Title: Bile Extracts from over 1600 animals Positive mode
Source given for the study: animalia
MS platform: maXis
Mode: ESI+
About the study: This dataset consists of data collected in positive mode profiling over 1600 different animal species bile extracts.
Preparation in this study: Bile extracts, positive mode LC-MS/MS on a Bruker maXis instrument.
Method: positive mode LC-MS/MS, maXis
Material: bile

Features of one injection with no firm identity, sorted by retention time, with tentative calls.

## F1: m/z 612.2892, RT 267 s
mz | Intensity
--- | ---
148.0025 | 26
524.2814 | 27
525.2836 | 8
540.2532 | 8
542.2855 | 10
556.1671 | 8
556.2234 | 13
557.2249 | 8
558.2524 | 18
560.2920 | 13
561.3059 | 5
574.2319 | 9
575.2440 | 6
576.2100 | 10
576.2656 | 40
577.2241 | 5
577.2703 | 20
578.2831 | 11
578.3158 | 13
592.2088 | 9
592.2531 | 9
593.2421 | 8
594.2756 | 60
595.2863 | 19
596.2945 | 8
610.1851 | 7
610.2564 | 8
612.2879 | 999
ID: Precursor loses H2O to 594.2756, 2 H2O to 576.2656, C4H8 to 556.2234. Formula candidates: C35H42F3NO3P+, score 0.54; C30H48NO8P2+, score 0.39. Top candidate: [M+H]+ of C35H41F3NO3P. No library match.

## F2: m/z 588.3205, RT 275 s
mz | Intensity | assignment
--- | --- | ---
126.0219 | 147 | C2H8NO3S+
133.1025 | 136 | C10H13+
145.1027 | 190 | 
148.0085 | 161 | 
159.1149 | 142 | 
173.1337 | 116 | C13H17+
189.1635 | 114 | C14H21+
199.1471 | 278 | C15H19+
209.1335 | 132 | 
213.1639 | 284 | C16H21+
215.1816 | 127 | C13H27S+
227.1868 | 204 | 
251.1503 | 142 | C11H23O6+
251.1800 | 323 | 
252.0483 | 328 | 
253.1949 | 126 | C19H25+
279.2107 | 124 | C21H27+
280.0795 | 135 | 
295.2058 | 156 | 
295.2431 | 234 | 
319.2373 | 149 | 
363.2649 | 123 | C26H35O+
373.2565 | 223 | 
377.2858 | 123 | 
498.2715 | 321 | 
500.2695 | 112 | C25H42NO7S+ loss of C4H8O2
500.2934 | 159 | 
502.2990 | 251 | 
516.2772 | 408 | C29H42NO5S+ loss of H8O4
518.2925 | 156 | 
520.3047 | 495 | 
534.2131 | 170 | 
534.2888 | 999 | C29H44NO6S+ loss of 3 H2O
535.2914 | 241 | 
552.3104 | 321 | C29H46NO9+ loss of H4S
558.0192 | 123 | 
ID: Ion formula probably C29H50NO9S+. (p = 0.78)

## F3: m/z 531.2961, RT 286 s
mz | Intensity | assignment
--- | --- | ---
107.0864 | 98 | C8H11+
109.1007 | 130 | C8H13+
145.1008 | 165 | C11H13+
147.1171 | 90 | C11H15+
157.1029 | 84 | C9H17S+
159.1172 | 160 | C12H15+
161.1331 | 93 | C12H17+
185.1347 | 103 | C11H21S+
197.1316 | 98 | C15H17+
199.1445 | 92 | 
209.1364 | 98 | 
211.1464 | 181 | C16H19+
213.1636 | 130 | C16H21+
215.1784 | 166 | C16H23+
225.1615 | 99 | C17H21+
227.1811 | 185 | 
229.1910 | 89 | 
251.1736 | 94 | 
253.1931 | 547 | C19H25+
254.1943 | 93 | 
255.2085 | 273 | C19H27+
269.1880 | 93 | C19H25O+
271.1994 | 116 | 
279.2106 | 84 | C21H27+
281.2278 | 226 | 
361.2811 | 174 | 
363.3062 | 262 | C24H43S+
379.2965 | 255 | 
380.3001 | 101 | 
381.3154 | 917 | C24H45OS+
382.3080 | 123 | 
397.3069 | 92 | 
399.3189 | 999 | 
400.3273 | 183 | 
417.3376 | 160 | 
461.2723 | 519 | 
ID: Ion formula probably C27H47O8S+. Class: Steroids and steroid derivatives. (p = 0.85)

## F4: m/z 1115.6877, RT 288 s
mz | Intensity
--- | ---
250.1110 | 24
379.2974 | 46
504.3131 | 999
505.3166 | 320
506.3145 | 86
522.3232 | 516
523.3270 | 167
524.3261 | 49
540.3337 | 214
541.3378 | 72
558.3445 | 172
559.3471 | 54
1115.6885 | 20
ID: The ion is C58H103N2O14S2+.

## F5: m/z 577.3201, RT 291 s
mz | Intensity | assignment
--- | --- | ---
126.0208 | 71 | 
148.0030 | 460 | 
199.1479 | 21 | 
213.1627 | 79 | 
227.1781 | 27 | 
241.1952 | 53 | C18H25+
250.1102 | 205 | 
251.1132 | 37 | 
253.1952 | 110 | 
254.1980 | 28 | 
255.2106 | 108 | C19H27+
256.2148 | 27 | 
264.1245 | 24 | 
272.0923 | 53 | 
361.2881 | 24 | 
379.2989 | 240 | 
380.3021 | 60 | 
401.2806 | 26 | 
502.3021 | 32 | 
503.3045 | 29 | 
504.3121 | 859 | 
505.3182 | 276 | 
506.3156 | 80 | 
507.3173 | 23 | 
522.3258 | 47 | 
523.2984 | 31 | 
526.2957 | 999 | 
527.2965 | 109 | 
542.2576 | 202 | 
543.2635 | 79 | 
544.3036 | 554 | 
545.3093 | 72 | 
560.2697 | 147 | 
561.2750 | 59 | 
562.3173 | 171 | 
563.3239 | 24 | 
ID: Ion formula probably C30H50NaO7S+. Another ion of the same compound would help confirm this. (p = 0.64)

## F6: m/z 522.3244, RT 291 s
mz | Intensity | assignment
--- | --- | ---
97.1003 | 162 | C7H13+
126.0201 | 764 | 
131.0838 | 141 | C10H11+
135.1166 | 104 | C10H15+
143.0845 | 134 | C11H11+
145.1001 | 208 | C11H13+
147.1180 | 224 | C11H15+
157.1049 | 108 | C9H17S+
159.1149 | 296 | 
161.1330 | 138 | C12H17+
171.1140 | 154 | 
173.1281 | 138 | 
185.1324 | 290 | C14H17+
187.1465 | 185 | C14H19+
199.1434 | 115 | 
211.1510 | 174 | C13H23S+
213.1639 | 713 | C16H21+
215.1835 | 127 | C13H27S+
222.0867 | 99 | 
227.1821 | 182 | C14H27S+
239.1810 | 205 | 
241.1918 | 447 | 
242.1995 | 204 | 
250.1131 | 866 | 
251.1123 | 147 | 
253.1942 | 807 | C19H25+
254.2013 | 518 | 
255.2082 | 999 | C19H27+
256.2109 | 219 | 
264.1295 | 138 | 
281.2226 | 154 | 
290.1430 | 99 | C13H24NO4S+
379.3005 | 510 | 
380.3003 | 122 | C23H42NOS+
504.3118 | 405 | C29H46NO4S+ loss of H2O
505.3067 | 140 | 
ID: Ion C29H48NO5S+, likely [M+H-2H2O]+ of C29H51NO7S; structure open. Class: Steroids and steroid derivatives. (p = 0.79).
Chance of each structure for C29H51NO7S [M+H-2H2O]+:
- CC(CCCC(C)C1C(O)CC2C3C(O)CC4CC(O)CCC4(C)C3CCC21C)C(=O)NCCS(=O)(=O)O (in silico) 0.17
- CC(CCCC(C)C1CCC2C3C(O)CC4CC(O)CCC4(C)C3CC(O)C12C)C(=O)NCCS(=O)(=O)O 0.04
- CC(CCCC(C)C1CCC2C3C(O)CC4CC(O)CC(O)C4(C)C3CCC12C)C(=O)NCCS(=O)(=O)O 0.03
- not listed 0.76

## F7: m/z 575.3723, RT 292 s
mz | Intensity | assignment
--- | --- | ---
126.0207 | 310 | C2H8NO3S+
145.0999 | 121 | C11H13+
148.0018 | 58 | 
159.1138 | 67 | C7H15N2O2+
161.1299 | 64 | 
185.1329 | 56 | C14H17+
209.1293 | 130 | C11H17N2O2+
211.1465 | 156 | C16H19+
213.1617 | 263 | C16H21+
227.1796 | 113 | C17H23+
241.1953 | 242 | C18H25+
250.1101 | 635 | C10H20NO4S+
251.1151 | 88 | 
251.1796 | 119 | 
253.1949 | 320 | C19H25+
254.2022 | 115 | 
255.2098 | 380 | C19H27+
264.1224 | 98 | C14H18NO4+
267.2136 | 59 | C17H31S+
281.2235 | 87 | 
377.2880 | 127 | 
379.2984 | 387 | 
380.3015 | 145 | 
395.3023 | 73 | 
502.2910 | 138 | 
503.3046 | 60 | C26H47O7S+ loss of C3H8N2
504.3148 | 999 | C29H46NO4S+ loss of H9NO3
505.3163 | 278 | 
506.3154 | 110 | C25H48NO7S+ loss of C4H7N
520.3123 | 162 | 
522.3220 | 66 | C29H48NO5S+ loss of 2 H2O + NH3
542.2587 | 336 | 
543.2657 | 114 | 
560.2189 | 70 | 
560.2657 | 246 | 
561.2808 | 78 | 
ID: Tentatively CC(CCCC(C)C1CCC2C3C(O)CC4CC(O)CCC4(C)C3CC(O)C12C)C(=O)NCCS(=O)(=O)O or a related isomer (C29H51NO7S, [M+NH4]+). Class: Steroids and steroid derivatives. (p = 0.52).
Chance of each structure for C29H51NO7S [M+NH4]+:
- CC(CCCC(C)C1CCC2C3C(O)CC4CC(O)CCC4(C)C3CC(O)C12C)C(=O)NCCS(=O)(=O)O 0.15
- CC(CCCC(C)C1C(O)CC2C3C(O)CC4CC(O)CCC4(C)C3CCC21C)C(=O)NCCS(=O)(=O)O (in silico) 0.05
- not listed 0.80

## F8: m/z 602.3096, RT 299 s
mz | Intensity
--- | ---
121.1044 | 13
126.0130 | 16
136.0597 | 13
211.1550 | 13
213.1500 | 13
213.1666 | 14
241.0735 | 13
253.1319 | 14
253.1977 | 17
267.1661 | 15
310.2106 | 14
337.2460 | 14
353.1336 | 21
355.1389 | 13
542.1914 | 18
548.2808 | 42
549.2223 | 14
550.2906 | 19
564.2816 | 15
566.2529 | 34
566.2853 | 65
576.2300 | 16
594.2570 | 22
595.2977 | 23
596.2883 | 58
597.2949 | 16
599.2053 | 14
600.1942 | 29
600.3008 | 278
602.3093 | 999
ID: Precursor loses 2 H2O to 566.2853, 3 H2O to 548.2808. No confident formula. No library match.

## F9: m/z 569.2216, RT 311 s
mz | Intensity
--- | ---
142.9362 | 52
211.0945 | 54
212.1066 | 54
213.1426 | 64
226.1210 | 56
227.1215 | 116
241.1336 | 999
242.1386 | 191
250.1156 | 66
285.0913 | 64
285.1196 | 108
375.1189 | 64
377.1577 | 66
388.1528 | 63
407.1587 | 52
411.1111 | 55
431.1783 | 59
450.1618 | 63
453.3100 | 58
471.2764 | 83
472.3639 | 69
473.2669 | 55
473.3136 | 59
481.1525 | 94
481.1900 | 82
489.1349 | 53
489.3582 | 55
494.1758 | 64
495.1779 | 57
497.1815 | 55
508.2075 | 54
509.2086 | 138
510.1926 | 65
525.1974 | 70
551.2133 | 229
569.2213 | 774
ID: Precursor loses H2O to 551.2133. Formula candidates: C28H33N4O9+, score 0.22. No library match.

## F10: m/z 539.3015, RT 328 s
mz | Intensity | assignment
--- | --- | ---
126.0241 | 45 | 
133.0983 | 39 | 
135.1174 | 21 | 
147.1156 | 26 | 
159.1166 | 41 | C12H15+
161.1341 | 26 | 
175.1466 | 43 | 
187.1543 | 22 | 
201.1639 | 61 | C15H21+
213.1621 | 21 | 
215.1747 | 45 | 
241.1897 | 25 | 
250.1121 | 31 | 
283.2346 | 29 | 
365.3220 | 21 | 
381.3130 | 52 | 
383.3240 | 21 | 
423.3252 | 29 | 
439.3143 | 20 | 
441.3318 | 976 | C27H46NaO3+ loss of H2O4S
442.2766 | 40 | 
442.3352 | 309 | 
443.3372 | 41 | 
459.3433 | 999 | C27H48NaO4+ loss of SO3
460.2682 | 23 | 
460.3477 | 251 | 
461.3592 | 25 | 
477.3576 | 27 | 
504.3217 | 54 | 
506.3285 | 44 | 
ID: Ion C27H48NaO7S+, likely [M+Na]+ of C27H48O7S; structure open. Class: Steroids and steroid derivatives. (p = 0.84)

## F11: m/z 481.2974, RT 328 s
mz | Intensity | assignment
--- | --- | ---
107.0849 | 91 | C8H11+
119.0844 | 149 | C9H11+
133.1002 | 123 | C10H13+
135.1137 | 116 | 
145.0984 | 287 | 
147.1179 | 292 | C11H15+
149.1327 | 106 | C11H17+
159.1119 | 177 | 
161.1291 | 175 | 
171.1146 | 125 | 
173.1318 | 292 | C13H17+
175.1473 | 116 | C13H19+
177.1625 | 103 | C13H21+
184.0704 | 107 | 
185.1314 | 109 | C14H17+
199.1489 | 198 | C15H19+
201.1651 | 190 | 
213.1658 | 334 | C13H25S+
215.1797 | 242 | C16H23+
227.1824 | 268 | C14H27S+
229.1923 | 109 | 
241.1938 | 252 | C18H25+
253.1956 | 331 | 
254.2018 | 209 | 
255.2099 | 495 | C19H27+
256.2084 | 95 | 
257.2265 | 130 | C19H29+
269.2294 | 95 | C17H33S+
271.2462 | 98 | C17H35S+
281.2277 | 196 | 
283.2389 | 96 | C21H31+
365.3136 | 999 | 
366.3210 | 356 | 
383.3258 | 253 | 
463.2836 | 319 | C27H43O4S+ loss of H2O
464.2869 | 170 | 
ID: Ion C27H45O5S+, likely [M+H-2H2O]+ of C27H48O7S; structure open. Class: Steroids and steroid derivatives. (p = 0.79)

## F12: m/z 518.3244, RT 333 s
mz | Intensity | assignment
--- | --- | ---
104.1061 | 124 | C5H14NO+
109.1003 | 89 | C8H13+
124.9958 | 46 | 
146.9846 | 47 | C4H4O4P+
147.1212 | 56 | 
149.1277 | 58 | 
159.1183 | 109 | 
161.1284 | 87 | 
171.1227 | 66 | 
173.1291 | 73 | 
175.1503 | 59 | 
184.0084 | 46 | 
184.0718 | 999 | C5H15NO4P+
187.1481 | 39 | 
199.1489 | 129 | C15H19+
200.1563 | 58 | 
201.1662 | 78 | 
211.1546 | 39 | 
213.1656 | 93 | 
215.1778 | 44 | C16H23+
227.1779 | 46 | C17H23+
241.1988 | 99 | 
254.2034 | 50 | 
269.2164 | 43 | 
275.1232 | 46 | C9H24O7P+
365.3093 | 122 | 
366.3126 | 82 | C19H45NO3P+
383.2359 | 48 | C21H36O4P+
383.3281 | 101 | 
384.3474 | 59 | C23H46NO3+
401.3495 | 46 | 
457.2337 | 67 | 
463.2957 | 236 | 
464.2725 | 171 | C22H43NO7P+ loss of C4H6
465.2918 | 91 | 
500.3331 | 62 | 
ID: Tentatively the lipid LPC 18:3 (C26H48NO7P, [M+H]+). (p = 0.56)

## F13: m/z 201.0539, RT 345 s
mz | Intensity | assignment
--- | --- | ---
97.9382 | 51 | 
103.0524 | 134 | 
127.0556 | 163 | 
128.0594 | 48 | 
145.0634 | 134 | C10H9O+ loss of C2O2
155.0477 | 999 | C11H7O+ loss of CH2O2
156.0506 | 123 | 
156.1736 | 77 | 
178.9452 | 48 | 
183.0235 | 70 | 
183.0494 | 327 | 
184.0379 | 56 | 
199.1345 | 57 | 
201.0529 | 573 | precursor
ID: Ion formula probably C12H9O3+. The call may need more than this one scan. (p = 0.64)

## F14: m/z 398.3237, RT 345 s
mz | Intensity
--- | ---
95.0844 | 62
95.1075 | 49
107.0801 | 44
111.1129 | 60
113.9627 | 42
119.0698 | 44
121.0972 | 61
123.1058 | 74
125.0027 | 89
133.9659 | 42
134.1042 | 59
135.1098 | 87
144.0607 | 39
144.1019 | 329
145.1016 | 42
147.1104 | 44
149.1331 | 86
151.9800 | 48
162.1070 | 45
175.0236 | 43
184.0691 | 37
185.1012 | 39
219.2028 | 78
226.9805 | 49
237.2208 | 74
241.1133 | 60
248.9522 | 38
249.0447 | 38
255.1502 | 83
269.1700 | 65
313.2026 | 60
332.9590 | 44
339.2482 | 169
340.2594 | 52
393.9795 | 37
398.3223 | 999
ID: Ion formula probably C23H44NO4+.

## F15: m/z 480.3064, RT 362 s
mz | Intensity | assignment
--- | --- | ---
95.0862 | 40 | 
97.0646 | 31 | 
97.0954 | 27 | 
98.9814 | 41 | 
104.1052 | 25 | 
109.0974 | 27 | 
121.1016 | 57 | C9H13+
124.9974 | 32 | 
135.1183 | 38 | 
136.1123 | 29 | 
142.0244 | 20 | 
155.0072 | 38 | 
173.0272 | 28 | 
184.0724 | 109 | C5H15NO4P+
191.1791 | 30 | 
198.0469 | 22 | 
216.0701 | 24 | 
247.2433 | 47 | C18H31+
265.2523 | 81 | C18H33O+
266.2599 | 20 | 
308.2906 | 232 | 
309.2933 | 46 | 
339.2170 | 63 | 
339.2860 | 999 | C21H39O3+
340.2900 | 253 | 
341.3005 | 21 | 
ID: The ion is C23H47NO7P+. Class: Glycerophospholipids. This scan alone may not settle the call. (p = 0.98)

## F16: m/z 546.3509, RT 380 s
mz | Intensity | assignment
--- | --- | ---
97.0680 | 32 | 
97.1014 | 57 | C7H13+
103.0814 | 33 | 
104.1065 | 67 | C5H14NO+
137.1323 | 32 | 
146.9794 | 999 | 
147.9852 | 53 | 
164.9973 | 41 | 
172.9882 | 33 | 
179.0387 | 32 | 
184.0732 | 175 | 
240.0799 | 39 | 
258.1142 | 35 | 
267.2666 | 64 | C18H35O+
278.8570 | 34 | 
285.2763 | 76 | C18H37O2+
301.0116 | 32 | 
334.9811 | 35 | 
341.3014 | 958 | C21H41O3+
342.3040 | 264 | 
487.2799 | 547 | C23H45NaO7P+ loss of C3H9N
488.2150 | 80 | 
488.2827 | 175 | 
ID: Likely the lipid LPC 18:0 (C26H54NO7P, [M+Na]+). (p = 0.76)
